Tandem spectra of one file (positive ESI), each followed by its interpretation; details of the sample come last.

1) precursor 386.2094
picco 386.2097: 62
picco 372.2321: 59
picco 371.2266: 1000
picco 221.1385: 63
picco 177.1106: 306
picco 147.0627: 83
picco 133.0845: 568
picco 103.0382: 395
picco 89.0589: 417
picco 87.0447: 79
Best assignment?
Probably not a sample metabolite as such: magnesium adduct ion, MgC13H34N2O9+. Eluted at 2.6 min.

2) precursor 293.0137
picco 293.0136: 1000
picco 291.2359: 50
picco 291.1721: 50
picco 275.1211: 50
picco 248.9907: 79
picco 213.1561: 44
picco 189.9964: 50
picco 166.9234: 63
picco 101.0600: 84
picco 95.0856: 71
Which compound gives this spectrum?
Ion formula C9H10N4NaO2S2+; adduct and structure open. This ion alone may not settle the call. Eluted at 2.7 min.

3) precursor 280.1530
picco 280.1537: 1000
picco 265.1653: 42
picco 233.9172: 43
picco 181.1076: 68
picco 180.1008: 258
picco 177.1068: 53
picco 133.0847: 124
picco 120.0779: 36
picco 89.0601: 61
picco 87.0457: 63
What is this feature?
Best ion formula, uncertain: C15H22NO4+. A better scan would help confirm this. Eluted at 2.6 min.
Annotated peaks: m/z 280.1537 C15H22NO4+ (precursor); m/z 180.1008 C10H14NO2+

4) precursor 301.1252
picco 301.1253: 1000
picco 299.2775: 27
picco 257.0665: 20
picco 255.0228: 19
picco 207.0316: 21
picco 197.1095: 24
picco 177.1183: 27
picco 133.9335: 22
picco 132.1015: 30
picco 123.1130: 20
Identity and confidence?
Best ion formula, uncertain: C12H22NaO7+. This ion alone may not settle the call. Eluted at 2.6 min.

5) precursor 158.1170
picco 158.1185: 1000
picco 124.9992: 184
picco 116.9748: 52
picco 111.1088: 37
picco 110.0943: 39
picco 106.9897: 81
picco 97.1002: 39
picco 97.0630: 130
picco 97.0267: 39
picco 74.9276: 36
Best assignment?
Best ion formula, uncertain: C8H16NO2+. A better scan would help confirm this. Eluted at 2.5 min.

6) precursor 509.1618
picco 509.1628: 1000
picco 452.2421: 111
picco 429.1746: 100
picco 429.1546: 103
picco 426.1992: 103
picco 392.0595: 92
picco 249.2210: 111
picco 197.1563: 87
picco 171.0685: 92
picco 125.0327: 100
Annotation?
Best ion formula, uncertain: C22H30NaO12+. A better scan would help confirm this. Eluted at 2.5 min.

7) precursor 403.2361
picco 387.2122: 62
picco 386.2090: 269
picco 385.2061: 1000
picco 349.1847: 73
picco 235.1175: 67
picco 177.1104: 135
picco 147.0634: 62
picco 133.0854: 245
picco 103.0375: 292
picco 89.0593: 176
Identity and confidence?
Probably not a sample metabolite as such: magnesium adduct ion, MgC14H36N4O6Na+. Eluted at 2.6 min.

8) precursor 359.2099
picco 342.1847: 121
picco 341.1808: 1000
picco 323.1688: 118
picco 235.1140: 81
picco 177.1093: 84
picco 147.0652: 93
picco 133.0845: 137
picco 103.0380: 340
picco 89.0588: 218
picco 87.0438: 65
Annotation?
Probably not a sample metabolite as such: magnesium adduct ion, MgC17H35O4S+. Eluted at 2.5 min.

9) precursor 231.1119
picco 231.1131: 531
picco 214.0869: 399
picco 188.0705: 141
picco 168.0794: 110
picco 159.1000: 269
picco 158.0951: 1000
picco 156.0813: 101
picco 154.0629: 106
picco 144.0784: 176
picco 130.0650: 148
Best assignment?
Likely Tetrahydroharman-3-carboxylic acid, CC1NC(C(=O)O)Cc2c1[nH]c1ccccc21 (C13H14N2O2, [M+H]+). Eluted at 2.4 min.
Possible structures for C13H14N2O2 [M+H]+ (probability): 0.70 Tetrahydroharman-3-carboxylic acid, CC1NC(C(=O)O)Cc2c1[nH]c1ccccc21; 0.30 not listed
Annotated peaks: m/z 231.1131 C13H15N2O2+ (precursor); m/z 214.0869 C13H12NO2+ loss of NH3; m/z 188.0705 C11H10NO2+ loss of C2H5N; m/z 168.0794 C12H10N+ loss of CH5NO2; m/z 158.0951 C11H12N+ loss of C2H3NO2; m/z 156.0813 C11H10N+ loss of C2H5NO2; m/z 130.0650 C9H8N+ indolylmethyl (quinolinium)

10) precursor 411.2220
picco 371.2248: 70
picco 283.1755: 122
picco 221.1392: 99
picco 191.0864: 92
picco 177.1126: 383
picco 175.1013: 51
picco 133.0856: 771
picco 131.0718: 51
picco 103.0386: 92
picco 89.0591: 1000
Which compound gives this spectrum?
Best ion formula, uncertain: C18H35O10+. A better scan would help confirm this. Eluted at 2.7 min.
Annotated peaks: m/z 283.1755 C12H27O7+; m/z 221.1392 C10H21O5+; m/z 133.0856 C6H13O3+; m/z 103.0386 C4H7O3+; m/z 89.0591 C4H9O2+

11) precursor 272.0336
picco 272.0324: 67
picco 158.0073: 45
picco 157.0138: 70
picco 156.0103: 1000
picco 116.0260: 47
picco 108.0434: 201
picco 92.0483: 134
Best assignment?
[M+H]+ of C9H10N4O2S2; best candidate, uncertain: sulfamethizole, Cc1nnc(NS(=O)(=O)c2ccc(N)cc2)s1. What was isolated is the M+1 isotope of that ion. Eluted at 2.7 min.

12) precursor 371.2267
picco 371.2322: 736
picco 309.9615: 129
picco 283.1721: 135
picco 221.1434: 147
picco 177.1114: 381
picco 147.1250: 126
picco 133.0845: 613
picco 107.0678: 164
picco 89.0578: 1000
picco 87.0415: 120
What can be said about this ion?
No confident match or formula. Eluted at 2.7 min.

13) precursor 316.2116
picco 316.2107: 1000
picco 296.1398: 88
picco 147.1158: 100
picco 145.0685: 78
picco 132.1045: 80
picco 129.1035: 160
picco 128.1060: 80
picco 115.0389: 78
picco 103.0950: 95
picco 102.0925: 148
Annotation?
Ion formula C16H30NO5+; adduct and structure open. A better scan would help confirm this. Eluted at 2.5 min.

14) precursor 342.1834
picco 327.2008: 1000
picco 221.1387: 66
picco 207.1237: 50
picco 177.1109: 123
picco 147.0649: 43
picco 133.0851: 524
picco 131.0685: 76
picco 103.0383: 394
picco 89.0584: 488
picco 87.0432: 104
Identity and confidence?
Probably not a sample metabolite as such: magnesium adduct ion, MgC18H28N3S+. Eluted at 2.5 min.

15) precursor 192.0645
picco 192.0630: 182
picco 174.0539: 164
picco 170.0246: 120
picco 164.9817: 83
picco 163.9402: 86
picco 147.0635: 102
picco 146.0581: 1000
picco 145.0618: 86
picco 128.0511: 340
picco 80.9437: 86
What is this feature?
Ion formula C10H10NO3+; adduct and structure open. A better scan would help confirm this. Eluted at 2.6 min.

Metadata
Organism or sample type: Homo sapiens
Acquired on: maXis
Study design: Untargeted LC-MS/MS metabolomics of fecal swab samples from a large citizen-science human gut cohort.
Material: feces
Extract: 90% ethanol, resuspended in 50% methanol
Clinical group: unhealthy (not otherwise specified)
Title: AmericanGut3K dataset
MassIVE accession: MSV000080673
